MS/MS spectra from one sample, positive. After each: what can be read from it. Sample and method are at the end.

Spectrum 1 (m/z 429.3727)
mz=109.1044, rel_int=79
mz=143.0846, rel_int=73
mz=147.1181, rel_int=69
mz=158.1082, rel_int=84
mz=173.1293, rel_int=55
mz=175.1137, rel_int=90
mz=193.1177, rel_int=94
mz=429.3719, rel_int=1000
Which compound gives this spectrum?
Ion formula C29H49O2+; adduct and structure open. A better scan would help confirm this. Eluted at 11.4 min.

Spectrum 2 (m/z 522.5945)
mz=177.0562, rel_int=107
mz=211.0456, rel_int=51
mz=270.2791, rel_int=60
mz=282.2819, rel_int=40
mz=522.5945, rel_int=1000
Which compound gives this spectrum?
Ion formula C36H76N+; adduct and structure open. A better scan would help confirm this. Eluted at 11.6 min.

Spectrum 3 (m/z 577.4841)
mz=95.0843, rel_int=140, annotation=C7H11+
mz=109.1010, rel_int=111, annotation=C8H13+
mz=123.1178, rel_int=294, annotation=C9H15+
mz=135.1150, rel_int=89
mz=137.1320, rel_int=104, annotation=C10H17+
mz=147.1159, rel_int=79, annotation=C11H15+
mz=149.1325, rel_int=116, annotation=C11H17+
mz=151.1110, rel_int=99, annotation=C10H15O+
mz=157.1236, rel_int=78, annotation=C9H17O2+
mz=161.1299, rel_int=105
mz=163.1502, rel_int=106
mz=165.1623, rel_int=113
mz=195.1396, rel_int=81, annotation=C12H19O2+
mz=199.1685, rel_int=84, annotation=C12H23O2+
mz=237.1843, rel_int=89, annotation=C15H25O2+
mz=243.2119, rel_int=109, annotation=C18H27+
mz=245.2283, rel_int=81, annotation=C18H29+
mz=248.2454, rel_int=103
mz=263.2359, rel_int=350, annotation=C18H31O+
mz=265.2523, rel_int=182, annotation=C18H33O+
mz=266.2535, rel_int=79
mz=279.2326, rel_int=1000, annotation=C18H31O2+
mz=280.2338, rel_int=162
mz=281.2448, rel_int=122
mz=297.2787, rel_int=342, annotation=C19H37O2+
mz=298.2782, rel_int=81
mz=299.2585, rel_int=156, annotation=C18H35O3+
mz=433.3252, rel_int=96
Which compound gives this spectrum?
Tentative composition C36H65O5+. Eluted at 11.6 min.

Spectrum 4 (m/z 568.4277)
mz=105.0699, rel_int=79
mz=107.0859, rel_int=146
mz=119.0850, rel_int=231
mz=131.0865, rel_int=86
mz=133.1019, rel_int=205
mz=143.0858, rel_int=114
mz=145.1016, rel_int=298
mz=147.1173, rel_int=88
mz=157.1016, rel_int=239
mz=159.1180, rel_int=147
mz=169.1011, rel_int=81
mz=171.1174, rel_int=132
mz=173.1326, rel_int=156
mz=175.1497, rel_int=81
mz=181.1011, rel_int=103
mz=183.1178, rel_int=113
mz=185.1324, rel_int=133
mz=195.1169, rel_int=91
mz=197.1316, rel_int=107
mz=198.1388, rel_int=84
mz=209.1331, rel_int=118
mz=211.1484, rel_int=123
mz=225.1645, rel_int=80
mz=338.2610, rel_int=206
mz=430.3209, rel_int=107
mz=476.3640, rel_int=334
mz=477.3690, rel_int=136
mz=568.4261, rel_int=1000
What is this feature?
Fragments with one fitting formula: 171.1174 C13H15+, 159.1180 C12H15+, 157.1016 C12H13+, 147.1173 C11H15+, 145.1016 C11H13+, 143.0858 C11H11+, 133.1019 C10H13+, 131.0865 C10H11+, 107.0859 C8H11+. Eluted at 11.1 min.

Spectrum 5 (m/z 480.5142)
mz=102.0928, rel_int=56, annotation=C5H12NO+
mz=228.2320, rel_int=113, annotation=C14H30NO+
mz=229.2359, rel_int=30
mz=256.2628, rel_int=170, annotation=C16H34NO+
mz=257.2648, rel_int=40
mz=284.2965, rel_int=37, annotation=C18H38NO+
mz=480.5149, rel_int=1000, annotation=precursor
Which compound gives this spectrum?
Ion C32H66NO+, likely [M+H]+ of C32H65NO; structure open. Estimated probability 0.96. Eluted at 11.3 min.
Chance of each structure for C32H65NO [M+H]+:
N-hexadecylhexadecanamide, CCCCCCCCCCCCCCCCNC(=O)CCCCCCCCCCCCCCC: 0.30
N-octadecyltetradecanamide, CCCCCCCCCCCCCCCCCCNC(=O)CCCCCCCCCCCCC: 0.29
N-tetradecyloctadecanamide, CCCCCCCCCCCCCCCCCC(=O)NCCCCCCCCCCCCCC: 0.03
none of these: 0.38

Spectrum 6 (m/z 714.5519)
mz=133.1019, rel_int=42, annotation=C10H13+
mz=135.1177, rel_int=49, annotation=C10H15+
mz=250.2534, rel_int=155, annotation=C17H32N+
mz=262.2539, rel_int=1000, annotation=C18H32N+
mz=263.2567, rel_int=130
mz=272.2590, rel_int=45, annotation=C16H34NO2+
mz=280.2646, rel_int=162, annotation=C18H34NO+
mz=414.3034, rel_int=60
mz=516.4779, rel_int=109, annotation=C34H62NO2+
mz=517.4786, rel_int=57, annotation=C38H61+
mz=534.4876, rel_int=417, annotation=C34H64NO3+
mz=535.4890, rel_int=208
mz=696.5399, rel_int=474, annotation=C40H74NO8+ (H2O lost)
mz=697.5419, rel_int=171
mz=698.5472, rel_int=64
Best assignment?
Tentatively the lipid HexCer 34:2;O3 (C40H75NO9, [M+H]+). Estimated probability 0.60. Eluted at 11.4 min.

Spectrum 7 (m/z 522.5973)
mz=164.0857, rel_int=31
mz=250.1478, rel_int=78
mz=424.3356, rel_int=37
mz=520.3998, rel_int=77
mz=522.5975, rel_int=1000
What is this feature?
Tentative composition C36H76N+. Eluted at 11.7 min.

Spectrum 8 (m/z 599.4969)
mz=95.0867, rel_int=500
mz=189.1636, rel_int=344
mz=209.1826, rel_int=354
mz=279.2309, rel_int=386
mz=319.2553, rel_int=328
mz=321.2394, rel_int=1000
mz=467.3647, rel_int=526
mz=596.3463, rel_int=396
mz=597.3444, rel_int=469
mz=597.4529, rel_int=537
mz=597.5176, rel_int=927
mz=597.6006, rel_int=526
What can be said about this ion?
Tentative composition C37H68NaO4+. A better scan would help confirm this. Eluted at 11.6 min.

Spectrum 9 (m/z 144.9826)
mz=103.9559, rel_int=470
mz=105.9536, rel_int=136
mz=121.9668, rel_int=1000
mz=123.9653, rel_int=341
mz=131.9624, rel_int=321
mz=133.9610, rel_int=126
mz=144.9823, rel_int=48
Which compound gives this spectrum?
Reads as inorganic or metal-containing ion. Estimated probability 0.80. Eluted at 11.6 min.

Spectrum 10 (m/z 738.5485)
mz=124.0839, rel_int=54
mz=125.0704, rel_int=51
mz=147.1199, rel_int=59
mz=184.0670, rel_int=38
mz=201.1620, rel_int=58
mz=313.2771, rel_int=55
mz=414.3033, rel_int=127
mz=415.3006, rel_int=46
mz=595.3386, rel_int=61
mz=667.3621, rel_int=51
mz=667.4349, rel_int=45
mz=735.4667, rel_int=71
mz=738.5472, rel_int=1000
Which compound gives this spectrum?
Ion formula C40H77NNaO9+; adduct and structure open. Another ion of the same compound would help confirm this. Eluted at 11.7 min.

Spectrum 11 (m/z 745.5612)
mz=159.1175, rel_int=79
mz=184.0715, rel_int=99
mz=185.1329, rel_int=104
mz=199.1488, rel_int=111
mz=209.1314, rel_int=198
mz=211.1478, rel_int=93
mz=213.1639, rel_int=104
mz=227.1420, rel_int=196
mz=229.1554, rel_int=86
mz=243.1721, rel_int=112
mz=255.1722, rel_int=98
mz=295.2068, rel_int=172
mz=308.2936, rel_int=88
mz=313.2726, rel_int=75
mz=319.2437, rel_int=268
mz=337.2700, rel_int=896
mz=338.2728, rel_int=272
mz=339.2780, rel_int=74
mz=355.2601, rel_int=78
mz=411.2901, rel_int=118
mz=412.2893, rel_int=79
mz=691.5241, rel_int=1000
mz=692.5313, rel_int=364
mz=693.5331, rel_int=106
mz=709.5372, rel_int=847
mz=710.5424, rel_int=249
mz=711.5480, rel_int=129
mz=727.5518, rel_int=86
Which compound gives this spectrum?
Mass differences fit 2 H2O to 709.5372. Fragments with one fitting formula: 159.1175 C12H15+. Eluted at 11.2 min.

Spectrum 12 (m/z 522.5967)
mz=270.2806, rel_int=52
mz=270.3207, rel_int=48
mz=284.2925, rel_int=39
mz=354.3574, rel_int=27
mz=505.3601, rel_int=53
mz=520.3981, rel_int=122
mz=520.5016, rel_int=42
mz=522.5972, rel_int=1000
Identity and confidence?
Ion formula C36H76N+; adduct and structure open. A better scan would help confirm this. Eluted at 11.6 min.

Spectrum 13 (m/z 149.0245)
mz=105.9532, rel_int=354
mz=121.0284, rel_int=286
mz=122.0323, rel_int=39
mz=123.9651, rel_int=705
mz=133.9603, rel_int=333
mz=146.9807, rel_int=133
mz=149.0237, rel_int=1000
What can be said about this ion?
Reads as inorganic or metal-containing ion. Estimated probability 0.80. Eluted at 11.2 min.

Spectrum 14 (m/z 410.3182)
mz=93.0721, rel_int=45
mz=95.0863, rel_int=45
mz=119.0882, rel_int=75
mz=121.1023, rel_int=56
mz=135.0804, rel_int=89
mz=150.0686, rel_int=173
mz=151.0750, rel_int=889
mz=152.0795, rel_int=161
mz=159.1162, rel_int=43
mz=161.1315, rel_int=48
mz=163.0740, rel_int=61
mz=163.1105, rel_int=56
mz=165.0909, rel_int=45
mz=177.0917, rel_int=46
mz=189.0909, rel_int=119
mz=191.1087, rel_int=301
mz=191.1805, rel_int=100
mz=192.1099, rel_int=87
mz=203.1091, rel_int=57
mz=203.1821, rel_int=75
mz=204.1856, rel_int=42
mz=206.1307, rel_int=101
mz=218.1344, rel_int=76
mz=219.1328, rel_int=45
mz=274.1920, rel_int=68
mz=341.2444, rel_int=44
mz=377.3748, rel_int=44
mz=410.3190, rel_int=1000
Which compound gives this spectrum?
Fragments with one fitting formula: 121.1023 C9H13+, 95.0863 C7H11+. Eluted at 11.3 min.

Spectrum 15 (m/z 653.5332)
mz=95.0850, rel_int=68, annotation=C7H11+
mz=97.0996, rel_int=53
mz=109.1018, rel_int=90, annotation=C8H13+
mz=121.1008, rel_int=89, annotation=C9H13+
mz=123.1173, rel_int=145, annotation=C9H15+
mz=131.0878, rel_int=82
mz=132.0980, rel_int=54
mz=149.1346, rel_int=65
mz=163.1485, rel_int=102, annotation=C12H19+
mz=165.1273, rel_int=50, annotation=C11H17O+
mz=175.1490, rel_int=61, annotation=C13H19+
mz=181.1542, rel_int=50
mz=245.2266, rel_int=60, annotation=C18H29+
mz=261.2243, rel_int=116
mz=263.2385, rel_int=139, annotation=C18H31O+
mz=335.2582, rel_int=99, annotation=C21H35O3+
mz=337.2733, rel_int=1000, annotation=C21H37O3+
mz=338.2753, rel_int=162
mz=339.2886, rel_int=219, annotation=C21H39O3+
mz=355.2844, rel_int=98, annotation=C21H39O4+
mz=491.3742, rel_int=51
mz=599.5010, rel_int=293, annotation=C39H67O4+ (3 H2O lost)
mz=600.5099, rel_int=154
mz=617.5104, rel_int=949, annotation=C39H69O5+ (2 H2O lost)
mz=618.5178, rel_int=414
mz=619.5222, rel_int=85
mz=635.5270, rel_int=58, annotation=C39H71O6+ (H2O lost)
mz=636.5305, rel_int=109
Identity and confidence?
Ion C39H73O7+, likely [M+H]+ of C39H72O7; structure open. Estimated probability 0.94. Eluted at 11.1 min.

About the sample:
Source: Homo sapiens
Acquired on: maXis
Study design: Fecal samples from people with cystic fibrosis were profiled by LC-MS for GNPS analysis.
Run details: clinical group: cystic fibrosis; material: feces
Study: CF Fecal study
Tags: cystic fibrosis, fecal
Repository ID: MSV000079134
